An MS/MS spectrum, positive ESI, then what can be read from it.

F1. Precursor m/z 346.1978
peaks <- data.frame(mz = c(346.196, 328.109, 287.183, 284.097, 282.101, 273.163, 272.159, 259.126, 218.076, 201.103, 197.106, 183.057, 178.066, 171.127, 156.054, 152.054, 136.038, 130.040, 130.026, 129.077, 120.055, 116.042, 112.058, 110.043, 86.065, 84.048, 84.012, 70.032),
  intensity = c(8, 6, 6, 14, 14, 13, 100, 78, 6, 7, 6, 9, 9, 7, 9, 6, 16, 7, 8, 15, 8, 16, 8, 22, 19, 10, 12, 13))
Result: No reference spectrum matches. No formula scored well. By mass alone: 130.040 C7H4N3+, 120.055 C6H6N3+. Retention time: 138 s.

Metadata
Source: Chlorophyllum rachodes
Mass spectrometer: impact HD
Sample: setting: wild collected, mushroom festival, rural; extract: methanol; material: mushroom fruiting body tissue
Data set: Mount Pisgah Mushrooms 2019 Samples
Tags: Mushrooms, Mount Pisgah
